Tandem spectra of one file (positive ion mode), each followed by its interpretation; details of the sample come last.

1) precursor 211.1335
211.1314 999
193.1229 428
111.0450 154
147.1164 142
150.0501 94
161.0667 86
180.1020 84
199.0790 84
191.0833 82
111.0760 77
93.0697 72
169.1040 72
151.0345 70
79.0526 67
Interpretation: The ion is C12H19O3+. This scan alone may not settle the call. Retention time: 4.3 min.

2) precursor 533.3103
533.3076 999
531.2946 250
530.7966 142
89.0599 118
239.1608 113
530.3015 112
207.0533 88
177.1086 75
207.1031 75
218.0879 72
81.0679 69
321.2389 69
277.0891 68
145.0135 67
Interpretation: Best ion formula, uncertain: C30H45O8+. This scan alone may not settle the call. Retention time: 4.3 min.

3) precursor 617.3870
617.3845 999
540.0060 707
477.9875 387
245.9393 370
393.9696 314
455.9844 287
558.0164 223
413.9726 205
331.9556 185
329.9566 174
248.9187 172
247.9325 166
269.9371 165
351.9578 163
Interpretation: Best ion formula, uncertain: C30H58NaO11+. This scan alone may not settle the call. Much of the strong signal is not assigned to this ion. Retention time: 4.3 min.

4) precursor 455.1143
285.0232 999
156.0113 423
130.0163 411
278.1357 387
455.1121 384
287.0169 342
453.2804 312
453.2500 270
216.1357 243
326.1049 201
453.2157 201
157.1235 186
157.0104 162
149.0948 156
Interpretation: Ion C19H24ClN4O5S+, likely [M+H]+ of C19H23ClN4O5S; structure open. This scan alone may not settle the call. Retention time: 4.4 min.
Chance of each structure for C19H23ClN4O5S [M+H]+: 13% O=C(O)CCCCCCCC(=O)Nc1ccc(S(=O)(=O)Nc2ccc(Cl)nn2)cc1 (in silico); 87% something else
Fragment ions: m/z 455.1121 precursor; m/z 287.0169 C9H8ClN4O5+; m/z 278.1357 C13H18N4O3+•; m/z 156.0113 C6H6NO2S+; m/z 149.0948 C10H13O+; m/z 130.0163 C4H5ClN3+

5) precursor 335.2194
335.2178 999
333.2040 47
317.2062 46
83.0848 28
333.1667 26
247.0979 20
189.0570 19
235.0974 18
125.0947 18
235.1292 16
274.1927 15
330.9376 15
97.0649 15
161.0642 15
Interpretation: Ion C18H32NaO4+, likely [M+Na]+ of C18H32O4; structure open. Retention time: 4.5 min.

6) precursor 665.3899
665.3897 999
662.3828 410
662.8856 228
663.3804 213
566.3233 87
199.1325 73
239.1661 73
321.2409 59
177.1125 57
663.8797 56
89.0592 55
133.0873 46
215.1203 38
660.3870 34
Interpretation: Fragments with one fitting formula: 89.0592 C4H9O2+. Formula: undetermined. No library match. Retention time: 4.4 min.

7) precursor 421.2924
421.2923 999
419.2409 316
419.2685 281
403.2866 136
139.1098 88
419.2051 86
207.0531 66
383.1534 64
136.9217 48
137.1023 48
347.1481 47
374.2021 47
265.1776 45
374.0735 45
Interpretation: Best ion formula, uncertain: C25H41O5+. This scan alone may not settle the call. Retention time: 4.4 min.

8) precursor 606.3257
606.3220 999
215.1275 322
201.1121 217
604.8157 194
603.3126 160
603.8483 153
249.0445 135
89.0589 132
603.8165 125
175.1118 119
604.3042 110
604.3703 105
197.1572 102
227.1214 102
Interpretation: Fragments with one fitting formula: 89.0589 C4H9O2+. Commonly read as 89.0589 (polyethylene glycol unit), though other structures fit. Formula: undetermined. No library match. Retention time: 4.4 min.

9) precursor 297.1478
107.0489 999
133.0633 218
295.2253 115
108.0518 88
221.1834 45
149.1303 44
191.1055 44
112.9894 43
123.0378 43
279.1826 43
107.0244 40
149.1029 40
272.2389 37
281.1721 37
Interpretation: Ion C19H21O3+, likely [M+H]+ of C19H20O3; structure open. Retention time: 4.3 min.
Fragment ions: m/z 191.1055 C12H15O2+; m/z 133.0633 C9H9O+; m/z 107.0489 C7H7O+

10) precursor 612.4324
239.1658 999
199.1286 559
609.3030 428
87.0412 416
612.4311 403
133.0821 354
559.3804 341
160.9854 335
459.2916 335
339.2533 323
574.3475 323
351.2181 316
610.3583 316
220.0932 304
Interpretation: Best ion formula, uncertain: C30H62NO11+. Another ion of the same compound would help confirm this. Much of the strong signal is not assigned to this ion. Retention time: 4.3 min.

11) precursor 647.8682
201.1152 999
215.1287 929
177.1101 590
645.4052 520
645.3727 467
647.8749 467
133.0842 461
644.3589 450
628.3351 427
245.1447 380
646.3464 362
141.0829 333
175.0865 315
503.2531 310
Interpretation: Formula: undetermined. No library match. Retention time: 4.5 min.

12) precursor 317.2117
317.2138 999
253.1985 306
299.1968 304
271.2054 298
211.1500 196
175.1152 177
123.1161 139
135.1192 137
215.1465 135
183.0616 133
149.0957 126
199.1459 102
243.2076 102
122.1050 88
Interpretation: Neutral losses: CH2O2 to 271.2054. Fragments with one fitting formula: 149.0957 C10H13O+, 123.1161 C9H15+. Formula: undetermined. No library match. Retention time: 4.3 min.

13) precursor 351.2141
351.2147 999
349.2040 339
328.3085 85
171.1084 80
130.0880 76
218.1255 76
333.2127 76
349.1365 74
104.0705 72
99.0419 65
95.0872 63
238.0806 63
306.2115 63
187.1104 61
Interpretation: Best ion formula, uncertain: C18H32NaO5+. This scan alone may not settle the call. Retention time: 4.3 min.

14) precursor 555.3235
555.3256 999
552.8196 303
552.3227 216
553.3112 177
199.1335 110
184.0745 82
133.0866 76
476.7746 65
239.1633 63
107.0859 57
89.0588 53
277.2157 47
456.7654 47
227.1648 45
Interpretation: Fragments with one fitting formula: 89.0588 C4H9O2+. Commonly read as 89.0588 (polyethylene glycol unit), though other structures fit. Formula: undetermined. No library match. Retention time: 4.3 min.

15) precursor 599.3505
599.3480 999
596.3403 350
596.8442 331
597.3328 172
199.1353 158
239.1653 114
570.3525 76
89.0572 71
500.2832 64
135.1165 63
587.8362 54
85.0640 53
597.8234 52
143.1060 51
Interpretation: Fragments with one fitting formula: 143.1060 C8H15O2+, 135.1165 C10H15+. Formula: undetermined. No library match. Retention time: 4.4 min.
